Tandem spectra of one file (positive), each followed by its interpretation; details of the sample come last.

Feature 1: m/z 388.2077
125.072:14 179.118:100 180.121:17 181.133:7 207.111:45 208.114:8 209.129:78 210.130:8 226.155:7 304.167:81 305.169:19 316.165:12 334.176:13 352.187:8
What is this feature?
Mass differences fit 3 H2O to 334.176. Candidate ion formulas, none certain: C17H30N3O7+, score 0.46. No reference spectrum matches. RT = 3.9 min

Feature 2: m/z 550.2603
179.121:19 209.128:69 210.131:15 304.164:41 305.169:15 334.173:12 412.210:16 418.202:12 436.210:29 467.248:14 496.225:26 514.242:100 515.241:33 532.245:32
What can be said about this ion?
Mass differences fit H2O to 532.245, 2 H2O to 514.242, 3 H2O to 496.225. Formula: undetermined. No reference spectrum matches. RT = 4.1 min

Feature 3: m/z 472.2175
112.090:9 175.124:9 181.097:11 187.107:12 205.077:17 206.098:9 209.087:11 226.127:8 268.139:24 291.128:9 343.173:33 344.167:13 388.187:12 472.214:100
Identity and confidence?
Mass differences fit C5H7NO3 to 343.173. Formula: undetermined. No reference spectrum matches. RT = 4.2 min

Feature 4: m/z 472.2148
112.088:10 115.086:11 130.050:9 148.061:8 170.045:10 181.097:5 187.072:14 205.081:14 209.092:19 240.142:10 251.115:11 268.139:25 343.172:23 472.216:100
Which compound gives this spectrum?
Mass differences fit C5H7NO3 to 343.172. By mass alone: 115.086 C5H11N2O+. Candidate ion formulas, none certain: C17H34N3O12+, score 0.09. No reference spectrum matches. RT = 4.3 min

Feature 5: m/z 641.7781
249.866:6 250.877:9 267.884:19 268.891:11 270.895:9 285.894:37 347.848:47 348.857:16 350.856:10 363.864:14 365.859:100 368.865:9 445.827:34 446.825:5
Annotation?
Likely inorganic or metal-containing ion. RT = 4.5 min

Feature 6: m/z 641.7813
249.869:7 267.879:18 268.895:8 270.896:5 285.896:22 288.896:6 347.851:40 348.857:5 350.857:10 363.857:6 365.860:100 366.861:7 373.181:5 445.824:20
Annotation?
Likely inorganic or metal-containing ion. RT = 4.5 min

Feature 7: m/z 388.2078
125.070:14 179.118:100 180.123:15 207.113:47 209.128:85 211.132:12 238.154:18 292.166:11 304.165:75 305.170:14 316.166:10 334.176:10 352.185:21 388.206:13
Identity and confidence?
Mass differences fit 2 H2O to 352.185, 3 H2O to 334.176. Candidate ion formulas, none certain: C17H30N3O7+, score 0.10. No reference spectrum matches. RT = 4.7 min

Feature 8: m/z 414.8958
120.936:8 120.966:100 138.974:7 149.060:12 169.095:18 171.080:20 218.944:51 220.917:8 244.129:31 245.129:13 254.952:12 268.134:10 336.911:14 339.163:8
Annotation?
Likely inorganic or metal-containing ion. This scan alone may not settle the call. RT = 4.9 min

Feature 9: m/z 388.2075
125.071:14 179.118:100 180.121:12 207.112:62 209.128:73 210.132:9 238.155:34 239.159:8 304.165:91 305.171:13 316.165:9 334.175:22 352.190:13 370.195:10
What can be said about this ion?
Mass differences fit H2O to 370.195, 3 H2O to 334.175. Candidate ion formulas, none certain: C17H30N3O7+, score 0.46. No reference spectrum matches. RT = 5.0 min

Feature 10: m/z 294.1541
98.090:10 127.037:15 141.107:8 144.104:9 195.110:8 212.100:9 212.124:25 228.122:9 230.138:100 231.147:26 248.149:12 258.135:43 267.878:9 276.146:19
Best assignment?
Ion C12H24NO7+, likely [M+H]+ of C12H23NO7; structure open. RT = 5.8 min.
Fragment ions: 276.146: C12H22NO6+ | 258.135: C12H20NO5+ | 248.149: C11H22NO5+ | 230.138: C11H20NO4+ | 228.122: C11H18NO4+ | 127.037: C6H7O3+

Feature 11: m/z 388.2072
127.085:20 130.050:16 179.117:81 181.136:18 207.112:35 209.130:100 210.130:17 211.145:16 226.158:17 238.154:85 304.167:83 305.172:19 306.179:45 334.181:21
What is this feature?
Candidate ion formulas, none certain: C17H30N3O7+, score 0.14. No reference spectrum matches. RT = 6.0 min

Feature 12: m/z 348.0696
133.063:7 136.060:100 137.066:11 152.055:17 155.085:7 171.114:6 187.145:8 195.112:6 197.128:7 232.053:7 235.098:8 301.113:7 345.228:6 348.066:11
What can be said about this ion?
Ion C10H15N5O7P+, likely [M+H]+ of C10H14N5O7P; structure open. Class: Purine nucleotides. RT = 7.0 min.
Fragment ions: 171.114: C8H15N2O2+
Chance of each structure for C10H14N5O7P [M+H]+: adenosine 5'-monophosphate, Nc1ncnc2c1ncn2C1OC(COP(=O)(O)O)C(O)C1O 22% | 2'-Adenylic acid, Nc1ncnc2c1ncn2C1OC(CO)C(O)C1OP(=O)(O)O 6% | Alpha-adenosine monophosphate, Nc1ncnc2ncn(C3OC(COP(=O)(O)O)C(O)C3O)c12 4% | 3'-AMP, Nc1ncnc2c1ncn2C1OC(CO)C(OP(=O)(O)O)C1O 3% | other 65%

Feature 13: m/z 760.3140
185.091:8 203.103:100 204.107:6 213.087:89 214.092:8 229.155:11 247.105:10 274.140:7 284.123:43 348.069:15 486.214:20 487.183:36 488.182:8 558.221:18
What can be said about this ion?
Ion C34H46N7O13+, likely [M+H]+ of C34H45N7O13; structure open. RT = 9.3 min.
Fragment ions: 229.155: C11H21N2O3+ | 185.091: C8H13N2O3+
Chance of each structure for C34H45N7O13 [M+H]+: CC(NC(=O)C(CC(=O)O)NC(=O)C1CCCN1C(=O)C(Cc1ccc(O)cc1)NC(=O)C1CCC(=O)N1)C(=O)N1CCCC1C(=O)NC(CO)C(=O)O (in silico) 17% | other 83%

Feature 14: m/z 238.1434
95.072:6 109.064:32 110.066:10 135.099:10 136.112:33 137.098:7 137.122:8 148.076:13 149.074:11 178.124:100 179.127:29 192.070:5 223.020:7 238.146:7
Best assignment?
Best ion formula, uncertain: C13H20NO3+. RT = 10.6 min.
Fragment ions: 238.146: C13H20NO3+ (precursor) | 178.124: C11H16NO+ | 148.076: C9H10NO+ | 136.112: C9H14N+ | 109.064: C7H9O+

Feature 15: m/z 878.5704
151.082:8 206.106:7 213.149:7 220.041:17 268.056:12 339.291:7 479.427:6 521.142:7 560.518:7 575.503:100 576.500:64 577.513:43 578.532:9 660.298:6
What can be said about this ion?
Best ion formula, uncertain: C45H85NO13P+. This scan alone may not settle the call. RT = 11.1 min.
Fragment ions: 578.532: C33H73NO4P+ | 576.500: C36H66NO4+ | 575.503: C37H67O4+ | 560.518: C33H71NO3P+ | 339.291: C21H39O3+ | 268.056: C8H15NO7P+ | 213.149: C12H21O3+

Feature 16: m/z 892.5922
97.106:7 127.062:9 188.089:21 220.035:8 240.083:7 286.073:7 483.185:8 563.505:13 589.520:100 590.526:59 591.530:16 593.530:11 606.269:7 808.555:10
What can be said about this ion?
Best ion formula, uncertain: C46H87NO13P+. This scan alone may not settle the call. RT = 11.2 min.
Fragment ions: 593.530: C34H74O5P+ | 590.526: C34H73NO4P+ | 589.520: C38H69O4+ | 563.505: C36H67O4+ | 286.073: C15H12NO5+ | 220.035: C7H11NO5P+

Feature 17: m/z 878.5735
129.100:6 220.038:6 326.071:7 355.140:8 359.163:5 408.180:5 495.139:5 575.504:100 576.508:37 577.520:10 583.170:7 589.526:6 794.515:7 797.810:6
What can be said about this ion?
Best ion formula, uncertain: C45H85NO13P+. Class: Glycerophospholipids. RT = 11.2 min.
Fragment ions: 794.515: C40H77NO12P+ | 577.520: C37H69O4+ | 575.504: C37H67O4+ | 355.140: C17H23O8+

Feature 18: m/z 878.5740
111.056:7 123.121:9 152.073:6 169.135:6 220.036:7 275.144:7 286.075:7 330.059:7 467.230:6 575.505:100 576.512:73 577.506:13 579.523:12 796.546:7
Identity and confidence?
Best ion formula, uncertain: C45H85NO13P+. Class: Glycerophospholipids. RT = 11.2 min.
Fragment ions: 796.546: C44H79NO9P+ | 576.512: C33H71NO4P+ | 575.505: C37H67O4+ | 275.144: C20H19O+ | 220.036: C7H11NO5P+

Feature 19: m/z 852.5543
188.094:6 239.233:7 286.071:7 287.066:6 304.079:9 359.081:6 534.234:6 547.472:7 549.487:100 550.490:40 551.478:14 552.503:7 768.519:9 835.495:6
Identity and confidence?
Best ion formula, uncertain: C43H83NO13P+. This scan alone may not settle the call. RT = 11.2 min.
Fragment ions: 551.478: C31H68O5P+ | 549.487: C35H65O4+ | 547.472: C35H63O4+ | 534.234: C20H41NO13P+ | 287.066: C12H16O6P+ | 188.094: C8H14NO4+

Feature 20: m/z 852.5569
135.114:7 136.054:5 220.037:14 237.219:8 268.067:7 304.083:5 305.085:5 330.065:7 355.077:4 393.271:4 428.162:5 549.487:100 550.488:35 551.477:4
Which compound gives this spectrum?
Probably PI 34:2, C43H79O13P, as [M+NH4]+. RT = 11.2 min.
Fragment ions: 551.477: C31H68O5P+ | 549.487: C35H65O4+ | 305.085: C12H17O9+ | 304.083: C15H14NO6+ | 268.067: C8H14NO9+ | 237.219: C16H29O+

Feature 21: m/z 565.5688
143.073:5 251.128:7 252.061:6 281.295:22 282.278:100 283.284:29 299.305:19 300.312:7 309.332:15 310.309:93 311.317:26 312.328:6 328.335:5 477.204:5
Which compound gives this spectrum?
Tentatively N-[2-(hexadecanoylamino)ethyl]octadecanamide, CCCCCCCCCCCCCCCCCC(=O)NCCNC(=O)CCCCCCCCCCCCCCC or a related isomer (C36H72N2O2, [M+H]+). This scan alone may not settle the call. RT = 11.4 min.
Fragment ions: 312.328: C20H42NO+ | 310.309: C20H40NO+ | 299.305: C18H39N2O+ | 282.278: C18H36NO+ | 281.295: C18H37N2+
Chance of each structure for C36H72N2O2 [M+H]+: N-[2-(hexadecanoylamino)ethyl]octadecanamide, CCCCCCCCCCCCCCCCCC(=O)NCCNC(=O)CCCCCCCCCCCCCCC 69% | other 31%

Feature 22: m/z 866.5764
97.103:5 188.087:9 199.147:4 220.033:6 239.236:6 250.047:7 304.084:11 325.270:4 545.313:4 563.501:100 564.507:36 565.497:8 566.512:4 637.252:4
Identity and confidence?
Best ion formula, uncertain: C44H85NO13P+. RT = 11.4 min.
Fragment ions: 565.497: C32H70O5P+ | 239.236: C16H31O+ | 97.103: C7H13+

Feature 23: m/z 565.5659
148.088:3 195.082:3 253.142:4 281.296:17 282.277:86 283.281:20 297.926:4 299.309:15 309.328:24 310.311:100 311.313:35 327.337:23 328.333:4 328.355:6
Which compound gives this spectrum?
Tentatively N-[2-(hexadecanoylamino)ethyl]octadecanamide, CCCCCCCCCCCCCCCCCC(=O)NCCNC(=O)CCCCCCCCCCCCCCC or a related isomer (C36H72N2O2, [M+H]+). RT = 11.5 min.
Fragment ions: 328.355: C21H46NO+ | 327.337: C20H43N2O+ | 310.311: C20H40NO+ | 309.328: C20H41N2+ | 299.309: C18H39N2O+ | 282.277: C18H36NO+ | 281.296: C18H37N2+
Chance of each structure for C36H72N2O2 [M+H]+: N-[2-(hexadecanoylamino)ethyl]octadecanamide, CCCCCCCCCCCCCCCCCC(=O)NCCNC(=O)CCCCCCCCCCCCCCC 49% | other 51%

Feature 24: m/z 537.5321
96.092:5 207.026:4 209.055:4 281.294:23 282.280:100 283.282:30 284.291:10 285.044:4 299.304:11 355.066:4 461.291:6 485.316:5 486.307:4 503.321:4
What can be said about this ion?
Tentatively N-[2-(hexadecanoylamino)ethyl]hexadecanamide, CCCCCCCCCCCCCCCC(=O)NCCNC(=O)CCCCCCCCCCCCCCC or a related isomer (C34H68N2O2, [M+H]+). This scan alone may not settle the call. RT = 11.5 min.
Fragment ions: 299.304: C18H39N2O+ | 282.280: C18H36NO+ | 281.294: C18H37N2+
Chance of each structure for C34H68N2O2 [M+H]+: N-[2-(hexadecanoylamino)ethyl]hexadecanamide, CCCCCCCCCCCCCCCC(=O)NCCNC(=O)CCCCCCCCCCCCCCC 62% | other 38%

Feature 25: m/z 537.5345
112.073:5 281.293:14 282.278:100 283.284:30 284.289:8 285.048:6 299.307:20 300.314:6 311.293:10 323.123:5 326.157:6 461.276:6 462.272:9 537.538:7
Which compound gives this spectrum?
Tentatively N-[2-(hexadecanoylamino)ethyl]hexadecanamide, CCCCCCCCCCCCCCCC(=O)NCCNC(=O)CCCCCCCCCCCCCCC or a related isomer (C34H68N2O2, [M+H]+). This scan alone may not settle the call. RT = 11.5 min.
Fragment ions: 537.538: C34H69N2O2+ (precursor) | 311.293: C20H39O2+ | 299.307: C18H39N2O+ | 282.278: C18H36NO+ | 281.293: C18H37N2+
Chance of each structure for C34H68N2O2 [M+H]+: N-[2-(hexadecanoylamino)ethyl]hexadecanamide, CCCCCCCCCCCCCCCC(=O)NCCNC(=O)CCCCCCCCCCCCCCC 59% | other 41%

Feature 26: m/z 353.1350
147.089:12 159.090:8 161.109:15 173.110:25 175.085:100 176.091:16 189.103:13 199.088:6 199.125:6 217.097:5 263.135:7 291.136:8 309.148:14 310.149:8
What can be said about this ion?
Ion C16H21N2O7+, likely [M+H]+ of C16H20N2O7; structure open. RT = 11.6 min.
Fragment ions: 309.148: C15H21N2O5+ | 291.136: C15H19N2O4+ | 217.097: C12H13N2O2+ | 199.088: C12H11N2O+ | 189.103: C11H13N2O+ | 175.085: C10H11N2O+ | 161.109: C10H13N2+
Chance of each structure for C16H20N2O7 [M+H]+: Cc1cc2nc(C(=O)O)c(=O)n(CC(O)C(O)C(O)CO)c2cc1C 38% | CC(=O)OC(C(=O)O)C1OCCN(c2cccc(C(C)(C)O)n2)C1=O 10% | O=C(O)CCC(=O)OCC1Cc2nc3c(nc2CO1)CC(CO)OC3 (in silico) 3% | other 49%

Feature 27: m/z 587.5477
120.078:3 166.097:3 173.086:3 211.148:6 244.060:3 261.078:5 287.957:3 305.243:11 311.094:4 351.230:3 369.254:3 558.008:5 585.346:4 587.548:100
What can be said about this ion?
Composition C36H72N2NaO2+; not identified further. Another ion of the same compound would help confirm this. RT = 11.6 min

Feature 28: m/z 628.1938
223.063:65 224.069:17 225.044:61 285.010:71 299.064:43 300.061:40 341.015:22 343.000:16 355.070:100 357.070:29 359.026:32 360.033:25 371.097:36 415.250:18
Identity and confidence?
Likely siloxane background ion. RT = 12.3 min

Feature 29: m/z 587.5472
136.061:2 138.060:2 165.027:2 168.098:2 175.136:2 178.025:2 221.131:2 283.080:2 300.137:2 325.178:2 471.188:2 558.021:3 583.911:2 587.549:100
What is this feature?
Composition C36H72N2NaO2+; not identified further. Another ion of the same compound would help confirm this. RT = 12.3 min

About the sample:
Study organism: Colostethus panamansis
Instrument: maXis
Sample: extract: ethyl acetate; setting: dorsal skin; medium: R2A broth
Dataset: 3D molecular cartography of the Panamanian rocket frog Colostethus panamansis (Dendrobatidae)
